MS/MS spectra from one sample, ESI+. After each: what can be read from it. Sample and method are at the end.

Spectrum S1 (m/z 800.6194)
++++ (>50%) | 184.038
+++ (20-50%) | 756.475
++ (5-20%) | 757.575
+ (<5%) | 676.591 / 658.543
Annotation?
Ion C45H87NO8P+, likely [M+H]+ of C45H86NO8P; structure open. Likely class: Glycerophospholipids. Confidence 0.80. Elutes at 1297 s.
Peaks: 184.038 C4H11NO5P+

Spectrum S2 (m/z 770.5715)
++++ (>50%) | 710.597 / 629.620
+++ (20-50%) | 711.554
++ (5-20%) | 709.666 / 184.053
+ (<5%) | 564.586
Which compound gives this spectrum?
Tentative composition C43H81NO8P+. A better scan would help confirm this. Elutes at 1311 s.

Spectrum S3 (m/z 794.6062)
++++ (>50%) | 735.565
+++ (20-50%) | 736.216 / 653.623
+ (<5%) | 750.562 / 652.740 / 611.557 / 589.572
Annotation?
Composition C44H86NNaO7P+; not identified further. A better scan would help confirm this. Elutes at 1312 s.

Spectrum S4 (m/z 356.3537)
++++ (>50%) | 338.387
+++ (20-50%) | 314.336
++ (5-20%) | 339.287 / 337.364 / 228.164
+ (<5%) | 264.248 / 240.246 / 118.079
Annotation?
Tentative composition C22H46NO2+. Much of the strong signal is not assigned to this ion. Elutes at 1314 s.

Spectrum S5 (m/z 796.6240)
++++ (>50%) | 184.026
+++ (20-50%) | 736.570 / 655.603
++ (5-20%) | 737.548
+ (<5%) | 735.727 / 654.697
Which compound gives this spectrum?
Tentative composition C46H87NO7P+. A better scan would help confirm this. Elutes at 1317 s.

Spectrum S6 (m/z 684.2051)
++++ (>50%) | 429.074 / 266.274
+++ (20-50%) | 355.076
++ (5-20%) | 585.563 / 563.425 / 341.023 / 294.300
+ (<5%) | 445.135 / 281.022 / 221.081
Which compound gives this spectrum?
Likely siloxane background ion. A better scan would help confirm this. Confidence 0.93. Elutes at 1318 s.

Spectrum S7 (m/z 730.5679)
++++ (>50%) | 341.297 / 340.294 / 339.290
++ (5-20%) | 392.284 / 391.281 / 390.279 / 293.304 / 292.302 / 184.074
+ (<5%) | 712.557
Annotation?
Tentative composition C41H79NO7P+. The selected precursor is its M+2 isotope peak. Confidence 0.52. Elutes at 1320 s.

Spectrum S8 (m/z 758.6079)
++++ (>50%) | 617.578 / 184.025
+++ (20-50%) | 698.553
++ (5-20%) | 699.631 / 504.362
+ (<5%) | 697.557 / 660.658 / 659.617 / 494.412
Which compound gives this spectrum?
Tentative composition C43H85NO7P+. Elutes at 1322 s.

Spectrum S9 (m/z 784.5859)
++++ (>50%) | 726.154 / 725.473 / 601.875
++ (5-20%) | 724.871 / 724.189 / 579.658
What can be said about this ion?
Tentative composition C42H84NNaO8P+. A better scan would help confirm this. Much of the strong signal is not assigned to this ion. Elutes at 1326 s.

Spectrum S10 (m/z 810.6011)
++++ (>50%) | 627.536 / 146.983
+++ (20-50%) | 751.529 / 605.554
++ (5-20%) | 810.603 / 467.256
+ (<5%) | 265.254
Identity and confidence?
Tentative composition C44H86NNaO8P+. A better scan would help confirm this. Confidence 0.89. Elutes at 1337 s.
Peaks: 810.603 precursor; 751.529 C41H77NaO8P+ (C3H9N lost); 605.554 C39H73O4+; 467.256 C23H41NaO6P+; 146.983 C2H5NaO4P+

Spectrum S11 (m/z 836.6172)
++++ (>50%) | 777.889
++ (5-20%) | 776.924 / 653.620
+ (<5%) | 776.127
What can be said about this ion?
Tentative composition C46H88NNaO8P+. A better scan would help confirm this. Much of the strong signal is not assigned to this ion. Elutes at 1342 s.

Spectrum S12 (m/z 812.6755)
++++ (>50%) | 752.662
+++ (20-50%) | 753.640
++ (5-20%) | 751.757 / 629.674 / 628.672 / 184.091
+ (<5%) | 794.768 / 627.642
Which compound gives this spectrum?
Tentative composition C47H92N2O6P+. The selected precursor is its M+1 isotope peak. Elutes at 1343 s.

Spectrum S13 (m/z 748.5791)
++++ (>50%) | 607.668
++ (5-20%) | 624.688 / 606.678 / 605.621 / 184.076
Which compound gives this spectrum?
Tentative composition C41H81NO8P+. The selected precursor is its M+2 isotope peak. Elutes at 1348 s.

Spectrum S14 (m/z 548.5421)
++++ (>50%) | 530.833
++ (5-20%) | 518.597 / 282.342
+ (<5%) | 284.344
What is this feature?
Composition C36H70NO2+; not identified further. A better scan would help confirm this. Much of the strong signal is not assigned to this ion. Elutes at 1353 s.

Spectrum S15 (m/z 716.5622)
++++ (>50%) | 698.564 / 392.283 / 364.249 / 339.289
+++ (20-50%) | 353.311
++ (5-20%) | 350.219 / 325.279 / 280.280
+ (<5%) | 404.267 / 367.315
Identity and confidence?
Tentative composition C40H79NO7P+. Elutes at 1354 s.

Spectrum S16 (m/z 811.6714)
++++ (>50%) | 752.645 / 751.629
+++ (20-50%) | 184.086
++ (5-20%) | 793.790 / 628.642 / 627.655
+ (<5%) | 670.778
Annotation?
Likely the lipid SM 42:3;O2 (C47H91N2O6P, [M+H]+). A better scan would help confirm this. Confidence 0.74. Elutes at 1356 s.
Peaks: 751.629 C45H86NO5P+•; 628.642 C43H82NO+

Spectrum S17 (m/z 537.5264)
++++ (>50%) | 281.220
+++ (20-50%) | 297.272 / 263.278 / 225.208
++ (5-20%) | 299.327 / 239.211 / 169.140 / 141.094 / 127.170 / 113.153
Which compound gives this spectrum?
Not annotated. Elutes at 1360 s.

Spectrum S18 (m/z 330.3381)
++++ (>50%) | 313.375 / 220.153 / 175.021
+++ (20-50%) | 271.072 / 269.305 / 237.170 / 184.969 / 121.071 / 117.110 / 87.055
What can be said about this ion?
Tentative composition C20H44NO2+. Much of the strong signal is not assigned to this ion. Elutes at 1360 s.

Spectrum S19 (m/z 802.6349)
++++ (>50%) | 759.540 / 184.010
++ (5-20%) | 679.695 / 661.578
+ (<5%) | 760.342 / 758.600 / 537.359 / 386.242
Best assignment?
Tentative composition C45H89NO8P+. A better scan would help confirm this. Elutes at 1362 s.

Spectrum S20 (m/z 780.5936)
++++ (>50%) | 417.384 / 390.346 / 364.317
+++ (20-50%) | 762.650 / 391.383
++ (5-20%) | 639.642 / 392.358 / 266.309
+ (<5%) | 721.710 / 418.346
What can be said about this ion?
Tentative composition C45H83NO7P+. A better scan would help confirm this. Elutes at 1362 s.

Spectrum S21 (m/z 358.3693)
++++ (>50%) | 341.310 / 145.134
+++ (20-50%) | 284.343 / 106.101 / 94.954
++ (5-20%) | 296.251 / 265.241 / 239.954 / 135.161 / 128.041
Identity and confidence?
Tentative composition C22H48NO2+. Elutes at 1363 s.

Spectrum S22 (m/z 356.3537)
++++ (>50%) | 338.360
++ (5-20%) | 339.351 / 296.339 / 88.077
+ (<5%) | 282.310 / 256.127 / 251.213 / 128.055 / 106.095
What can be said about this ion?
Composition C22H46NO2+; not identified further. Much of the strong signal is not assigned to this ion. Elutes at 1364 s.

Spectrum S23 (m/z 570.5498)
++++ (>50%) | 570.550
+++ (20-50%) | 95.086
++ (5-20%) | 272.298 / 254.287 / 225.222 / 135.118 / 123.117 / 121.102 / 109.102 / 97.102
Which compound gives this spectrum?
By mass alone: 135.118 C10H15+, 123.117 C9H15+, 121.102 C9H13+, 109.102 C8H13+, 97.102 C7H13+, 95.086 C7H11+. Candidate ion formulas, none certain: C35H72NO4+ (78% of fragment height). Elutes at 1368 s.

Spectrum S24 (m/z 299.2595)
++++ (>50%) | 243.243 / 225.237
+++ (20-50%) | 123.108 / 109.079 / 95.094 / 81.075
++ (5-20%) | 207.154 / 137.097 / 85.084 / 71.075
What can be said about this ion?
Composition C18H35O3+; not identified further. A better scan would help confirm this. Much of the strong signal is not assigned to this ion. Elutes at 1371 s.

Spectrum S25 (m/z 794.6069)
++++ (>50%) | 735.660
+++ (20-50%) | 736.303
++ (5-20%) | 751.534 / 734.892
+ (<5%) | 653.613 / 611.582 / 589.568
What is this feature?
Composition C44H86NNaO7P+; not identified further. A better scan would help confirm this. Much of the strong signal is not assigned to this ion. Elutes at 1371 s.

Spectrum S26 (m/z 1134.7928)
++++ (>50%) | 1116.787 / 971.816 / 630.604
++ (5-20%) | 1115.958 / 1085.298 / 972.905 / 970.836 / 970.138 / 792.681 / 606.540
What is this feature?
Tentative composition C60H112NO18+. Elutes at 1375 s.

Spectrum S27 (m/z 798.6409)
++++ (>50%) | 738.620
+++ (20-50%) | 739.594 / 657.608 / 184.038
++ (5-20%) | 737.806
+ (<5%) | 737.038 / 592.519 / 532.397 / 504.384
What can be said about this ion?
Tentatively the lipid PC O-38:3 (C46H88NO7P, [M+H]+). A better scan would help confirm this. Confidence 0.69. Elutes at 1375 s.
Peaks: 738.620 C44H85NO5P+ (C2H4O2 lost); 184.038 C4H11NO5P+

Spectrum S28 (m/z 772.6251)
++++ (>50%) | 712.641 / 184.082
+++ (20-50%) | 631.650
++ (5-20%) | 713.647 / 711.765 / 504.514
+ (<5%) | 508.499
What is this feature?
Tentative composition C44H87NO7P+. Elutes at 1376 s.

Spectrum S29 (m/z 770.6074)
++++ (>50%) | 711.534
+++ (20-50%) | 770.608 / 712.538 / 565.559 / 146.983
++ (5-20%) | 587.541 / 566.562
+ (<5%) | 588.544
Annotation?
Ion C42H86NNaO7P+, likely [M+Na]+ of C42H86NO7P; structure open. Likely class: Glycerophospholipids. Confidence 0.86. Elutes at 1377 s.
Peaks: 770.608 precursor; 711.534 C39H77NaO7P+ (C3H9N lost); 565.559 C37H73O3+; 146.983 C2H5NaO4P+

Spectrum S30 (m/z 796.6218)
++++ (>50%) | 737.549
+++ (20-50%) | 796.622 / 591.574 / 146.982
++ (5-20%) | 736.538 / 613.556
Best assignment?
Tentative composition C44H88NNaO7P+. Likely class: Glycerophospholipids. Confidence 0.80. Elutes at 1378 s.
Peaks: 796.622 precursor; 737.549 C41H79NaO7P+ (C3H9N lost); 591.574 C39H75O3+; 146.982 C2H5NaO4P+

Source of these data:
Sample origin: Homo sapiens
Acquired on: LTQ Orbitrap Velos
Preparation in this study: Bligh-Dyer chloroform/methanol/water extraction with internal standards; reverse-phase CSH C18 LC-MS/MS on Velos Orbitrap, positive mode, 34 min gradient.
Strain: HEK293T
Time: 48 h
Material: cells
Treatment: viral protein orf10 plasmid
Data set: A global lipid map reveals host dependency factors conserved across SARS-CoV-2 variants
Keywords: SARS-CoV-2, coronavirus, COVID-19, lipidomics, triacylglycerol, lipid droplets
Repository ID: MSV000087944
